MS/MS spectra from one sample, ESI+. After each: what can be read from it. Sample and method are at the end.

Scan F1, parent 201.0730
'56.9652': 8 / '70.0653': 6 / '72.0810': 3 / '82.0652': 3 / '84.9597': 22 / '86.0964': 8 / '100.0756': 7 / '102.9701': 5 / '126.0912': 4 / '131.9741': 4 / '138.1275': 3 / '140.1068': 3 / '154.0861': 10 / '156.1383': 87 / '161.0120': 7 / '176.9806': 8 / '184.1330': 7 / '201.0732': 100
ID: Best ion formula, uncertain: C7H14NaO5+. Another ion of the same compound would help confirm this. Much of the strong signal is not assigned to this ion. RT 35 s.

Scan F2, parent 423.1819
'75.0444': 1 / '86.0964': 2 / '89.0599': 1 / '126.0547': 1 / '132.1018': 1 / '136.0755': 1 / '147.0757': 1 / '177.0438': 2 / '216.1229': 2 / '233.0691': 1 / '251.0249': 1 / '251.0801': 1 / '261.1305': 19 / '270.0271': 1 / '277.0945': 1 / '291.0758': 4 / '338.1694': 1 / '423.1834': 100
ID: Precursor loses C6H10O5 to 261.1305. Small ions: 136.0755 C8H10NO+, 132.1018 C6H14NO2+, 126.0547 C6H8NO2+, 86.0964 C5H12N+. Formula: undetermined. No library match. RT 36 s.

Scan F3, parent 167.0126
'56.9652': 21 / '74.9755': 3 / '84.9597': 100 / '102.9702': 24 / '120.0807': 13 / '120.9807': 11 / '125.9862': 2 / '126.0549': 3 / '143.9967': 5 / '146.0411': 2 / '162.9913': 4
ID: Likely calcium adduct ion: CaC5H7N2O2+. RT 37 s.

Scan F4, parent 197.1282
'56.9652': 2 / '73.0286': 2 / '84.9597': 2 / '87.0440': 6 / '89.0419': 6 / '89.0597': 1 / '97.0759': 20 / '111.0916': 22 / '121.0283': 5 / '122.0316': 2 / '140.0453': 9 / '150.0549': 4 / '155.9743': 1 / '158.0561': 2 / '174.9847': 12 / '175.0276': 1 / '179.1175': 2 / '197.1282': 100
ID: Ion C10H17N2O2+, likely [M+H]+ of C10H16N2O2; structure open. RT 37 s.
Peak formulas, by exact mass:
  73.0286 = C3H5O2+
  87.0440 = C4H7O2+
  97.0759 = C5H9N2+
  111.0916 = C6H11N2+ (loss of C4H6O2)
  179.1175 = C10H15N2O+ (loss of H2O)
  197.1282 = precursor

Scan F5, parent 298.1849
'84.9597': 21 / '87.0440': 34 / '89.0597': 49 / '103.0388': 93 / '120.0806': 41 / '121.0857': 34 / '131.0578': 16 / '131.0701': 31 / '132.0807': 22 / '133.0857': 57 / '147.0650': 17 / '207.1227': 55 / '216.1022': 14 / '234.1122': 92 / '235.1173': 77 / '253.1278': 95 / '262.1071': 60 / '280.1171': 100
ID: Best ion formula, uncertain: C12H28NO7+. This scan alone may not settle the call. RT 37 s.
Peak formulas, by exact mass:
  87.0440 = C4H7O2+
  89.0597 = C4H9O2+
  103.0388 = C4H7O3+
  121.0857 = C5H13O3+
  131.0701 = C6H11O3+
  147.0650 = C6H11O4+
  207.1227 = C9H19O5+ (loss of C3H9NO2)
  235.1173 = C10H19O6+ (loss of C2H9NO)
  253.1278 = C10H21O7+ (loss of C2H7N)

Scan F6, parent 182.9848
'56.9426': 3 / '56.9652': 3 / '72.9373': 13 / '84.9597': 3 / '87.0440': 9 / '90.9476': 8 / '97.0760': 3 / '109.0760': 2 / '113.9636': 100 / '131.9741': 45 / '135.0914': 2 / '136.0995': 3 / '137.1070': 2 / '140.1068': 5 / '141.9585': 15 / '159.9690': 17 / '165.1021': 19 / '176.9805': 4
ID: Reads as inorganic or metal-containing ion. RT 37 s.

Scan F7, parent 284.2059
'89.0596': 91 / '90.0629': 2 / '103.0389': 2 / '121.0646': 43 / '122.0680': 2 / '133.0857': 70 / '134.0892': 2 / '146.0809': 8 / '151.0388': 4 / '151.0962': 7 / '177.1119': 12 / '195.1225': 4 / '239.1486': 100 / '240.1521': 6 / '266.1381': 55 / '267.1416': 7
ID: [M+NH4]+ of C12H26O6; best candidate, uncertain: 3,6,9,12,15-Pentaoxaheptadecan-1-ol, CCOCCOCCOCCOCCOCCO. RT 38 s.
Chance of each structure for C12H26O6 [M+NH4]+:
  3,6,9,12,15-Pentaoxaheptadecan-1-ol, CCOCCOCCOCCOCCOCCO, p=52%
  something else, p=48%
Peak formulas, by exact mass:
  89.0596 = C4H9O2+
  121.0646 = C8H9O+
  151.0962 = C6H15O4+
  195.1225 = C8H19O5+ (loss of C4H11NO)
  239.1486 = C10H23O6+ (loss of C2H7N)

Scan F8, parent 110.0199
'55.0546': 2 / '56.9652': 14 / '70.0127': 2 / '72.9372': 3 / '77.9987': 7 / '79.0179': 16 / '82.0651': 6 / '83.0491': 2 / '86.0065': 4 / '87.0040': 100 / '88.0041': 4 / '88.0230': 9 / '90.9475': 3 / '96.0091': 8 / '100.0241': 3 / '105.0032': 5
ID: Likely magnesium adduct ion: MgC2H4N3O+. This scan alone may not settle the call. RT 39 s.

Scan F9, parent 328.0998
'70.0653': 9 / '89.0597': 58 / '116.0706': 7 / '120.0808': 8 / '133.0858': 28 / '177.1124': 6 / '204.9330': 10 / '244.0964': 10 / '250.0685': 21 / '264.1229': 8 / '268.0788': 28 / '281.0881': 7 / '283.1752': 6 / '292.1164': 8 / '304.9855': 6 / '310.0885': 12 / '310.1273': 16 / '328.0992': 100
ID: Ion C12H19NNaO8+, likely [M+Na]+ of C12H19NO8; structure open. This scan alone may not settle the call. RT 40 s.
Peak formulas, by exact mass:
  70.0653 = C4H8N+
  89.0597 = C4H9O2+
  116.0706 = C5H10NO2+
  120.0808 = C8H10N+
  177.1124 = C8H17O4+
  250.0685 = C10H13NNaO5+ (loss of C2H6O3)
  268.0788 = C10H15NNaO6+ (loss of C2H4O2)
  310.0885 = C12H17NNaO7+ (loss of H2O)
  328.0992 = precursor

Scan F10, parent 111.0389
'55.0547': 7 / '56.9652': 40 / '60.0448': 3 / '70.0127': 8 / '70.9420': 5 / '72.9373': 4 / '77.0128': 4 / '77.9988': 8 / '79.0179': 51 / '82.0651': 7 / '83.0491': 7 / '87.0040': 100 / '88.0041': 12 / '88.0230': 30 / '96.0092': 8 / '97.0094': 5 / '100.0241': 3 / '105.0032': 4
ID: Formula: undetermined. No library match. RT 40 s.

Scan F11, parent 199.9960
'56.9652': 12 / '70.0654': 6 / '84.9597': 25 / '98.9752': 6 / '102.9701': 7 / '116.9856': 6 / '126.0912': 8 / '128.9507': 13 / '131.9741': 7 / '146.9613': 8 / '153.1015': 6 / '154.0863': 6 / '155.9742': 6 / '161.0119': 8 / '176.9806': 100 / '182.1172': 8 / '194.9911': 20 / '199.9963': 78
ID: Reads as inorganic or metal-containing ion. RT 40 s.

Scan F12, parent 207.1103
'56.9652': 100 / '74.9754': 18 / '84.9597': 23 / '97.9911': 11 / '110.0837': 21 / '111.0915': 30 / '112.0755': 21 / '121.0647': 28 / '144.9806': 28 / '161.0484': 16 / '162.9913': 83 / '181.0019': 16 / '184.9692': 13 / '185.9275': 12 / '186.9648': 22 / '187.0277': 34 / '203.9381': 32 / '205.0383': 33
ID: Best ion formula, uncertain: C9H16N2NaO2+. Another ion of the same compound would help confirm this. Much of the strong signal is not assigned to this ion. RT 41 s.

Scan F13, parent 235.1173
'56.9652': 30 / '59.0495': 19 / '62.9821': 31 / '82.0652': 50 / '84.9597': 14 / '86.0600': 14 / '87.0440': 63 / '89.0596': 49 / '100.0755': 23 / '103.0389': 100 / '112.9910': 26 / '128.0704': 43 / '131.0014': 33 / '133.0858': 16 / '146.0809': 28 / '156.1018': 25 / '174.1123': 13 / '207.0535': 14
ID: Best ion formula, uncertain: C10H19O6+. This scan alone may not settle the call. RT 41 s.

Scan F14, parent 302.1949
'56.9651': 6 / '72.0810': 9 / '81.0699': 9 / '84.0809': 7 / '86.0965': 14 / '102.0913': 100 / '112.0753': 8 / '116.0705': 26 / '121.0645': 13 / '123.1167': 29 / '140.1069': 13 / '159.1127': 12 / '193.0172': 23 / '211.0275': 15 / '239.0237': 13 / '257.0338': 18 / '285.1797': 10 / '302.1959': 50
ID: Ion C15H28NO5+, likely [M+H]+ of C15H27NO5; structure open. This scan alone may not settle the call. RT 42 s.
Chance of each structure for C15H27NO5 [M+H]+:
  CC1(C)CC(OC(=O)CCC(=O)O)CC(C)(C)N1CCO, p=46%
  CC1(C)CC(O)CC(C)(C)N1CCOC(=O)CCC(=O)O, p=3%
  CCON1C(C)(C)CC(OC(=O)CCC(=O)O)CC1(C)C, p=3%
  something else, p=48%
Peak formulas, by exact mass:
  72.0810 = C4H10N+
  81.0699 = C6H9+
  84.0809 = C5H10N+
  86.0965 = C5H12N+
  102.0913 = C5H12NO+
  112.0753 = C6H10NO+
  116.0705 = C5H10NO2+
  121.0645 = C8H9O+
  123.1167 = C9H15+
  140.1069 = C8H14NO+
  302.1959 = precursor

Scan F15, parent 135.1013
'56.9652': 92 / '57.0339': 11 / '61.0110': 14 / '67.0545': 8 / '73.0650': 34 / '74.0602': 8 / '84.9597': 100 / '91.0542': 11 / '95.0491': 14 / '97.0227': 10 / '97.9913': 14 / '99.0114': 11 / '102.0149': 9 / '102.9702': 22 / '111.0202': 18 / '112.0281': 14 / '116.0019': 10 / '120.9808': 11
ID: Ion C6H15O3+, likely [M+H]+ of C6H14O3; structure open. Much of the strong signal is not assigned to this ion. RT 42 s.

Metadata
Source: Homo sapiens
MS platform: Q Exactive
Study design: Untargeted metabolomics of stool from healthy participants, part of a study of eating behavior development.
Material: stool
Extract: ethanol-water (9:1)
Clinical group: healthy
Method: C18 RP-UHPLC, Q Exactive, positive mode
Study: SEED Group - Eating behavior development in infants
Keywords: Metabolomics
